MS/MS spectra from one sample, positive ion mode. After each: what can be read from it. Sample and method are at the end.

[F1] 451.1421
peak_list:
- [127.0393, 11, "C6H7O3+"]
- [235.0596, 2, "C12H11O5+"]
- [253.0730, 3]
- [271.0795, 4, "C10H16NaO7+"]
- [276.1420, 3]
- [289.0873, 6, "C10H18NaO8+"]
- [293.0630, 3, "C14H13O7+"]
- [299.0701, 4]
- [449.1739, 2]
- [451.1428, 100, "C16H28NaO13+ precursor"]
-> Best ion formula, uncertain: C16H28NaO13+. (p = 0.76). tR 27 s.

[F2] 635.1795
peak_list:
- [167.0308, 16, "C6H8NaO4+"]
- [185.0417, 4, "C6H10NaO5+"]
- [329.0838, 100]
- [330.0874, 14]
- [331.0894, 3]
-> Best ion formula, uncertain: C24H36NaO18+. (p = 0.66). tR 24 s.

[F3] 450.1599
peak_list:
- [165.0541, 41, "C9H9O3+"]
- [183.0646, 33, "C9H11O4+"]
- [193.0485, 31, "C10H9O4+"]
- [225.0736, 54]
- [235.0598, 68, "C12H11O5+"]
- [243.0862, 44, "C11H15O6+"]
- [253.0686, 72, "C12H13O6+"]
- [271.0807, 100, "C12H15O7+"]
- [290.0536, 36]
- [293.0626, 69]
-> C18H28NO12+; most likely C18H24O12 as [M+NH4]+. No structure assigned. (p = 0.88). tR 61 s.

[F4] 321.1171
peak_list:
- [85.0292, 3]
- [97.0287, 3]
- [99.0441, 3]
- [113.0590, 10, "C6H9O2+"]
- [127.0381, 100, "C6H7O3+"]
- [128.0412, 6]
- [141.0539, 15, "C7H9O3+"]
- [145.0485, 11, "C6H9O4+"]
- [159.0636, 11]
- [237.0738, 6, "C12H13O5+ loss of CH8O4"]
-> Best ion formula, uncertain: C13H21O9+. (p = 0.73). tR 57 s.

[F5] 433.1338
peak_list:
- [127.0386, 47, "C6H7O3+"]
- [165.0541, 92, "C9H9O3+"]
- [179.0692, 34, "C10H11O3+"]
- [183.0652, 45, "C9H11O4+"]
- [193.0486, 44, "C10H9O4+"]
- [207.0636, 72, "C11H11O4+"]
- [225.0747, 96, "C11H13O5+"]
- [235.0592, 100, "C12H11O5+"]
- [253.0692, 82, "C12H13O6+"]
- [271.0798, 35, "C12H15O7+"]
-> Best ion formula, uncertain: C18H25O12+. (p = 0.69). tR 31 s.

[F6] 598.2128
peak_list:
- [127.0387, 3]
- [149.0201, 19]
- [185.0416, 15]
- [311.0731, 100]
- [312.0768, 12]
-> Best ion formula, uncertain: C27H36NO14+. (p = 0.71). tR 34 s.

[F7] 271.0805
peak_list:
- [127.0386, 67, "C6H7O3+"]
- [137.0584, 21, "C8H9O2+"]
- [151.0382, 39, "C8H7O3+"]
- [153.0536, 44, "C8H9O3+"]
- [165.0537, 93, "C9H9O3+"]
- [179.0684, 100]
- [183.0649, 27, "C9H11O4+ loss of C3H4O3"]
- [207.0636, 62, "C11H11O4+ loss of CH2O2 + H2O"]
- [225.0770, 31]
- [235.0598, 35, "C12H11O5+ loss of 2 H2O"]
-> C12H15O7+; most likely C12H14O7 as [M+H]+. No structure assigned. (p = 0.86). tR 60 s.

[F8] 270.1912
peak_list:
- [98.0618, 14]
- [138.1281, 13, "C9H16N+"]
- [141.1020, 12, "C7H13N2O+"]
- [165.0540, 8]
- [166.1223, 9, "C10H16NO+"]
- [183.1483, 51, "C10H19N2O+ loss of C2H5N3O"]
- [184.1455, 6]
- [211.1442, 100, "C11H19N2O2+ loss of CH5N3"]
- [212.1469, 12]
- [270.1928, 28, "C12H24N5O2+ precursor"]
-> [M+H]+ of C12H23N5O2; a weak lead is cyclo(L-Leu-Arg), CC(C)CC1NC(=O)C(CCCNC(=N)N)NC1=O or something close to it. Class: Carboxylic acids and derivatives. (p = 0.51). tR 54 s.
Structure candidates for C12H23N5O2 [M+H]+, most likely first: 36% cyclo(L-Leu-Arg), CC(C)CC1NC(=O)C(CCCNC(=N)N)NC1=O; 8% CCC(C)C1NC(=O)C(CCCNC(=N)N)NC1=O (in silico); 56% other

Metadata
Source given for the study: food metagenome
Mass spectrometer: maXis
Preparation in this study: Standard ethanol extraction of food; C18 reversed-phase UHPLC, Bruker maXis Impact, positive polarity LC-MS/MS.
Sample metadata: material: Guacamole; method: C18 RP-UHPLC, maXis Impact, positive LC-MS/MS; extract: ethanol
Title: GFOP - Food - Plate13 complex
Tags: Global FoodOmics, GFOP, food, complex foods, metabolome, microbiome
MassIVE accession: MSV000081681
